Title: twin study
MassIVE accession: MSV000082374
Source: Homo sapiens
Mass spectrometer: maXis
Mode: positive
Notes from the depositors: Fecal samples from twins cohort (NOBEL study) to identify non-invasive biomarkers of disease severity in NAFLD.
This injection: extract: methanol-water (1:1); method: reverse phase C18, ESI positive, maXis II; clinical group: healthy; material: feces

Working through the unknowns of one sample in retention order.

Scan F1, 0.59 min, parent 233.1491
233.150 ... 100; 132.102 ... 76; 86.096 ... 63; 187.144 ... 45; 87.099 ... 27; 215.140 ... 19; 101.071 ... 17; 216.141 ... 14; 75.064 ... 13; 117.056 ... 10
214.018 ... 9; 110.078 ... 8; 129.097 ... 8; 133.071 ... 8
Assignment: Fragments with one fitting formula: 132.102 C6H14NO2+, 101.071 C4H9N2O+, 86.096 C5H12N+. Possible markers: 86.096 (leucine or isoleucine immonium).

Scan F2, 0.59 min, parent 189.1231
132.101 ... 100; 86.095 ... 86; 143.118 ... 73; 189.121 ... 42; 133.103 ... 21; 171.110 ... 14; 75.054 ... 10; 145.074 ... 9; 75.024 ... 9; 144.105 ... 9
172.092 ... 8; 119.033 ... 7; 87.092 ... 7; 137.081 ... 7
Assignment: Likely formula C8H16N2O3 ([M+H]+, ion C8H17N2O3+). Class: Carboxylic acids and derivatives. A better scan would help confirm this. Estimated probability 0.93.
Structure candidates for C8H16N2O3 [M+H]+, most likely first: Gly-Ile, CCC(C)C(NC(=O)CN)C(=O)O 15%; other 85%
Annotated peaks: 75.054 C2H7N2O+ loss of C6H10O2; 86.095 C5H12N+ loss of C3H5NO3; 87.092 C4H11N2+ loss of C4H6O3; 132.101 C6H14NO2+ loss of C2H3NO; 143.118 C7H15N2O+ loss of CH2O2; 189.121 C8H17N2O3+ (precursor)

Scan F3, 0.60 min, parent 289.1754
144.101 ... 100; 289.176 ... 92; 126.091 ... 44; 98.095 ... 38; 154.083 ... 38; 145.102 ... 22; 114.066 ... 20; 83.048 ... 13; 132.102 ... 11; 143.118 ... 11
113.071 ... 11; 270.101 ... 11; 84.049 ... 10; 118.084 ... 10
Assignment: Neutral losses: C6H10O4 to 143.118. Fragments with one fitting formula: 126.091 C7H12NO+, 113.071 C5H9N2O+.

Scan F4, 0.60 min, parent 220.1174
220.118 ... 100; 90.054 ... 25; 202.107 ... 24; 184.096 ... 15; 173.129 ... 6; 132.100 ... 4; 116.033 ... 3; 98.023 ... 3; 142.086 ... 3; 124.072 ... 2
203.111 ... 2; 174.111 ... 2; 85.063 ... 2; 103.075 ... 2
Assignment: [M+H]+ of C9H17NO5, probably pantothenic acid, CC(C)(CO)C(O)C(=O)NCCC(=O)O. Class: Organooxygen compounds. A better scan would help confirm this. Estimated probability 0.86.
Structure candidates for C9H17NO5 [M+H]+, most likely first: pantothenic acid, CC(C)(CO)C(O)C(=O)NCCC(=O)O 86%; other 14%
Annotated peaks: 85.063 C5H9O+ loss of C4H9NO4; 90.054 C3H8NO2+ loss of C6H10O3; 98.023 C4H4NO2+ loss of C5H14O3; 103.075 C5H11O2+ from *C(O)C(C)(C)CO; 116.033 C4H6NO3+ from *C(=O)NCCC(=O)O; 142.086 C7H12NO2+ loss of C2H6O3; 174.111 C8H16NO3+ loss of CH2O2; 184.096 C9H14NO3+ loss of 2 H2O; 202.107 C9H16NO4+ loss of H2O; 220.118 C9H18NO5+ (precursor)

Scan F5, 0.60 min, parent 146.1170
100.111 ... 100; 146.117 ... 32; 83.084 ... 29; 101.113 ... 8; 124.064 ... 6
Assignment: Composition C7H16NO2+; not identified further. Class: Carboxylic acids and derivatives. A better scan would help confirm this. Estimated probability 0.96.
Annotated peaks: 100.111 C6H14N+ loss of CH2O2; 146.117 C7H16NO2+ (precursor)

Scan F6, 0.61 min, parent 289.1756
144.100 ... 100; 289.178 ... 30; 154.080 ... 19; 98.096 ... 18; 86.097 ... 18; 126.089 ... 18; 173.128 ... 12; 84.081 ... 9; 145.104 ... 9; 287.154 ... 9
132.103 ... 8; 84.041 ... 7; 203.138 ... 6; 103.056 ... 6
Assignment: Ion formula probably C13H25N2O5+. This spectrum alone may not be enough to confirm it. Much of the strong signal is not assigned to this ion.

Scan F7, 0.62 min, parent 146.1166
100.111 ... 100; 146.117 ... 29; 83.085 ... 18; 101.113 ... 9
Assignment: Neutral losses: CH2O2 to 100.111. Fragments with one fitting formula: 100.111 C6H14N+, 83.085 C6H11+.

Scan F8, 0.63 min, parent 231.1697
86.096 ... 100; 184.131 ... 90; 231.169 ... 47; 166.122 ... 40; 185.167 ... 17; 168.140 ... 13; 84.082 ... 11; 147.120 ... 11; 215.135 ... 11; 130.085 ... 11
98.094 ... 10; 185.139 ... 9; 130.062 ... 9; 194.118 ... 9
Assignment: Likely formula C11H22N2O3 ([M+H]+, ion C11H23N2O3+). Class: Carboxylic acids and derivatives. Estimated probability 0.78.
Annotated peaks: 86.096 C5H12N+ loss of C6H11NO3; 130.085 C6H12NO2+ loss of C5H11NO; 166.122 C10H16NO+ loss of CH7NO2; 184.131 C10H18NO2+ loss of CH5NO; 231.169 C11H23N2O3+ (precursor)

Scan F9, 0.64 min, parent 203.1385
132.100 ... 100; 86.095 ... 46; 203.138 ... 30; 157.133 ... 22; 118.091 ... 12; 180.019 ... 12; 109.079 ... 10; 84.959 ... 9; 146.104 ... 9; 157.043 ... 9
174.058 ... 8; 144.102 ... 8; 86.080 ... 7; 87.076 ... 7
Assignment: Composition C9H19N2O3+; not identified further. Much of the strong signal is not assigned to this ion.

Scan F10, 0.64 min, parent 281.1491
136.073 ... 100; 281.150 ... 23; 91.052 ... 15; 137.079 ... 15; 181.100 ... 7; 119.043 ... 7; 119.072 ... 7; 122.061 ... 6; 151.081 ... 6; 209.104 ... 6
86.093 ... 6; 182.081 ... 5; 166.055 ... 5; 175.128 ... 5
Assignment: Composition C14H21N2O4+; not identified further.

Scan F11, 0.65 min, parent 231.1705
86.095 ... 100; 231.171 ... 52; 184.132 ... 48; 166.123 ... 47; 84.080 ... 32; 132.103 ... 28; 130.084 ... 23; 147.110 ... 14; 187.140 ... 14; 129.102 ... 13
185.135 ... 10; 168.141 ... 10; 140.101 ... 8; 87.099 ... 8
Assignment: Ion formula probably C11H23N2O3+. Class: Carboxylic acids and derivatives. Estimated probability 0.69.
Annotated peaks: 84.080 C5H10N+ loss of C6H13NO3; 86.095 C5H12N+ loss of C6H11NO3; 129.102 C6H13N2O+ loss of C5H10O2; 184.132 C10H18NO2+ loss of CH5NO; 231.171 C11H23N2O3+ (precursor)

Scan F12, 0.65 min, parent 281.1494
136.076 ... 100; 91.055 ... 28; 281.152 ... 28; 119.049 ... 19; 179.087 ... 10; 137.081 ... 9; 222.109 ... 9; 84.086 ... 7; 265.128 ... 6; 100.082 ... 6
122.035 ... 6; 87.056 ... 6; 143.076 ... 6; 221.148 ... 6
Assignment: Likely formula C14H20N2O4 ([M+H]+, ion C14H21N2O4+).

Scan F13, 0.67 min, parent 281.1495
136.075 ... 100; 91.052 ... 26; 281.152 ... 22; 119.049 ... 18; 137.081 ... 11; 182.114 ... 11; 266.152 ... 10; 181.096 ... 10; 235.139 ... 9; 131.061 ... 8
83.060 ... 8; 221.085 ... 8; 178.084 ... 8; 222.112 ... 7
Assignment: Likely formula C14H20N2O4 ([M+H]+, ion C14H21N2O4+). Class: Carboxylic acids and derivatives. Estimated probability 0.80.
Annotated peaks: 83.060 C4H7N2+ loss of C10H14O4; 119.049 C8H7O+ loss of C6H14N2O3; 136.075 C8H10NO+ loss of C6H11NO3; 181.096 C9H13N2O2+ loss of C5H8O2

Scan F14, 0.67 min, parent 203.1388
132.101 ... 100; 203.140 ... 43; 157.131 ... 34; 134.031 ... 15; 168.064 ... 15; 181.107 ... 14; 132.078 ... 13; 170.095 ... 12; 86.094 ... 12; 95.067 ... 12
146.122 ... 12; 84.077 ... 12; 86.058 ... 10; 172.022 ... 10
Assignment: Likely formula C9H18N2O3 ([M+H]+, ion C9H19N2O3+).

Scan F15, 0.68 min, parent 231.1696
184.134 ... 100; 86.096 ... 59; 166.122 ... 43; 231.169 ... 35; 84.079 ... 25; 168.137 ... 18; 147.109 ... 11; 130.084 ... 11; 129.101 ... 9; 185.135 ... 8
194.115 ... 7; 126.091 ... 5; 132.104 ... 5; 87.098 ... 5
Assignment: Likely formula C11H22N2O3 ([M+H]+, ion C11H23N2O3+). Class: Carboxylic acids and derivatives. A better scan would help confirm this. Estimated probability 0.86.
Structure candidates for C11H22N2O3 [M+H]+, most likely first: Leucylvaline, CC(C)CC(N)C(=O)NC(C(=O)O)C(C)C 6%; 6-amino-2-(3-methylbutanoylamino)hexanoic acid, CC(C)CC(=O)NC(CCCCN)C(=O)O 4%; Valylleucine, CC(C)CC(NC(=O)C(N)C(C)C)C(=O)O 3%; other 87%
Annotated peaks: 84.079 C5H10N+ loss of C6H13NO3; 86.096 C5H12N+ loss of C6H11NO3; 126.091 C7H12NO+ loss of C4H11NO2; 129.101 C6H13N2O+ loss of C5H10O2; 166.122 C10H16NO+ loss of CH7NO2; 168.137 C10H18NO+ loss of CH5NO2; 231.169 C11H23N2O3+ (precursor)

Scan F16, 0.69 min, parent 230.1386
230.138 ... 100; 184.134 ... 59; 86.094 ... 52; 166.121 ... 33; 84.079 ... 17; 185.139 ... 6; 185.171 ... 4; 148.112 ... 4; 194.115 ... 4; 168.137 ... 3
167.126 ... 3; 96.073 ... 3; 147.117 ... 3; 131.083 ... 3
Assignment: Likely formula C11H19NO4 ([M+H]+, ion C11H20NO4+).

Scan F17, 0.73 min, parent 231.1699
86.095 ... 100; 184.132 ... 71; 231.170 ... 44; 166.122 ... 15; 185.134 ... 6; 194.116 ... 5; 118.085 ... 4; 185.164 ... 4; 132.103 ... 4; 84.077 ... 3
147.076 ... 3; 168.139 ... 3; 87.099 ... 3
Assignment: Likely formula C11H22N2O3 ([M+H]+, ion C11H23N2O3+). Class: Carboxylic acids and derivatives. A better scan would help confirm this. Estimated probability 0.86.
Annotated peaks: 86.095 C5H12N+ loss of C6H11NO3; 118.085 C5H12NO2+ loss of C6H11NO; 166.122 C10H16NO+ loss of CH7NO2; 184.132 C10H18NO2+ loss of CH5NO; 185.164 C10H21N2O+ loss of CH2O2; 231.170 C11H23N2O3+ (precursor)

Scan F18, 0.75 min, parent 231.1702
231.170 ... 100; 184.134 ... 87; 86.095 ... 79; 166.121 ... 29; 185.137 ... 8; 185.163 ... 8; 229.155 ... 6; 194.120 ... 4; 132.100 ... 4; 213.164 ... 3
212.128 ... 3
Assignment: Composition C11H23N2O3+; not identified further. A better scan would help confirm this.

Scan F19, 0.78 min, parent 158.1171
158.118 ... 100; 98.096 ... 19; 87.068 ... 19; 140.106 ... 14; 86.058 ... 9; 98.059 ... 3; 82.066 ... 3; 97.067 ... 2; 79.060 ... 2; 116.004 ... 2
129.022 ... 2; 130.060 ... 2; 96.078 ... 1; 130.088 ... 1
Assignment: Likely formula C8H15NO2 ([M+H]+, ion C8H16NO2+). A better scan would help confirm this. Estimated probability 0.81.
Annotated peaks: 98.059 C5H8NO+ loss of C3H8O; 98.096 C6H12N+ loss of C2H4O2; 140.106 C8H14NO+ loss of H2O; 158.118 C8H16NO2+ (precursor)

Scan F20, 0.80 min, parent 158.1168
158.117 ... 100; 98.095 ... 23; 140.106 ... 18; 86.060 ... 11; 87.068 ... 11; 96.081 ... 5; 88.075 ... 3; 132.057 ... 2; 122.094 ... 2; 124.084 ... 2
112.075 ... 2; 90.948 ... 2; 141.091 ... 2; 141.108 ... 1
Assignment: Likely formula C8H15NO2 ([M+H]+, ion C8H16NO2+). A better scan would help confirm this. Estimated probability 0.81.
Annotated peaks: 86.060 C4H8NO+ loss of C4H8O; 88.075 C4H10NO+ loss of C4H6O; 96.081 C6H10N+ loss of C2H6O2; 98.095 C6H12N+ loss of C2H4O2; 112.075 C6H10NO+ loss of C2H6O; 140.106 C8H14NO+ loss of H2O; 141.091 C8H13O2+ loss of NH3; 158.117 C8H16NO2+ (precursor)

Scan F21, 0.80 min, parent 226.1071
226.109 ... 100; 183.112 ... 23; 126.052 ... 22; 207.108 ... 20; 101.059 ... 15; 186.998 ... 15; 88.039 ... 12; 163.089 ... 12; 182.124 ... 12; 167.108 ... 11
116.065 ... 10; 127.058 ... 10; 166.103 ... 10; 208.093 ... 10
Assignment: Fragments with one fitting formula: 101.059 C5H9O2+, 88.039 C3H6NO2+.

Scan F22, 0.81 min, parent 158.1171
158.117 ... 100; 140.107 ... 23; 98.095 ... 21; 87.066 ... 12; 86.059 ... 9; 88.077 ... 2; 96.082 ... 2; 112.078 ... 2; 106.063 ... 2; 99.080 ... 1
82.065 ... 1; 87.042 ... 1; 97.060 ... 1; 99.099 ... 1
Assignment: Likely formula C8H15NO2 ([M+H]+, ion C8H16NO2+). A better scan would help confirm this. Estimated probability 0.81.
Annotated peaks: 82.065 C5H8N+ loss of C3H8O2; 86.059 C4H8NO+ loss of C4H8O; 98.095 C6H12N+ loss of C2H4O2; 99.080 C6H11O+ loss of C2H5NO; 140.107 C8H14NO+ loss of H2O; 158.117 C8H16NO2+ (precursor)

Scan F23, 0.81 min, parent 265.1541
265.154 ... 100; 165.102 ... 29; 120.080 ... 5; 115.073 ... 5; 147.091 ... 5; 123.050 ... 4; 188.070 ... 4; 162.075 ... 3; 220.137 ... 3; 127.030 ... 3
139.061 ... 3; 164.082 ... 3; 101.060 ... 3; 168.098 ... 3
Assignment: Ion formula probably C14H21N2O3+. Estimated probability 0.57.
Annotated peaks: 101.060 C5H9O2+ loss of C9H12N2O; 120.080 C8H10N+ loss of C6H11NO3; 139.061 C7H9NO2+•; 147.091 C9H11N2+ loss of C5H10O3; 164.082 C10H12O2+•; 165.102 C9H13N2O+ loss of C5H8O2; 188.070 C11H10NO2+ loss of C3H11NO; 265.154 C14H21N2O3+ (precursor)

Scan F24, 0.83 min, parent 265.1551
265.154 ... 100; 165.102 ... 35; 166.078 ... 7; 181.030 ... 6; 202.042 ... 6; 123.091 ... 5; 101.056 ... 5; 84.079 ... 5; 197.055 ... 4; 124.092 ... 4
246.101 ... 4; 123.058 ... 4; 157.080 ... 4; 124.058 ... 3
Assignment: Ion formula probably C14H21N2O3+. A better scan would help confirm this.

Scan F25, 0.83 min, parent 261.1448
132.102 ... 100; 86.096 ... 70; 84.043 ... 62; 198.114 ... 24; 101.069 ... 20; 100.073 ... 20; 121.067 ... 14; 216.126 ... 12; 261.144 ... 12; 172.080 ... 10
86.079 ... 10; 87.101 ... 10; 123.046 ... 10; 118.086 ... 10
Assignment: Ion formula probably C11H21N2O5+.

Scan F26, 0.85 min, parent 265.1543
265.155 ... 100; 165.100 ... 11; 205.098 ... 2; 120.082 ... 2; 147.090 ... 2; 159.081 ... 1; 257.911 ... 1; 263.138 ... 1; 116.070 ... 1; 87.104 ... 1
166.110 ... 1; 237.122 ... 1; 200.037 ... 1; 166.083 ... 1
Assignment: Ion formula probably C14H21N2O3+.

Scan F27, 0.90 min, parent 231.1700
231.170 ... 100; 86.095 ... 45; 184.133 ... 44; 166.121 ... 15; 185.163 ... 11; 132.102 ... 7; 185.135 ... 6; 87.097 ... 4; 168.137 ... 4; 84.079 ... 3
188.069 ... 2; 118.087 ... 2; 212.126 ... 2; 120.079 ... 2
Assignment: Composition C11H23N2O3+; not identified further. A better scan would help confirm this.

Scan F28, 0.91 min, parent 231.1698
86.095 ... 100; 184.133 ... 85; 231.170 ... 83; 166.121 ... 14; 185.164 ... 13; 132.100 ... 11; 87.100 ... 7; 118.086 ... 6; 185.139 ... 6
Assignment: Likely formula C11H22N2O3 ([M+H]+, ion C11H23N2O3+). Class: Carboxylic acids and derivatives. Estimated probability 0.83.
Structure candidates for C11H22N2O3 [M+H]+, most likely first: CCCCNCC(=O)NC(C(=O)O)C(C)C 12%; other 88%
Annotated peaks: 86.095 C5H12N+ loss of C6H11NO3; 118.086 C5H12NO2+ loss of C6H11NO; 166.121 C10H16NO+ loss of CH7NO2; 184.133 C10H18NO2+ loss of CH5NO; 185.164 C10H21N2O+ loss of CH2O2; 231.170 C11H23N2O3+ (precursor)

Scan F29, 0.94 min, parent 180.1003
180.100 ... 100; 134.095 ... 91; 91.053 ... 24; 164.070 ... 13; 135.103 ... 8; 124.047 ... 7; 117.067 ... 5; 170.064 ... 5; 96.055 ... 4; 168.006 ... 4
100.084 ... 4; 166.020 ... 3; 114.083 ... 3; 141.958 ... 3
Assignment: Neutral losses: CH2O2 to 134.095. Fragments with one fitting formula: 134.095 C9H12N+, 91.053 C7H7+. Possible markers: 91.053 (benzyl or tropylium).
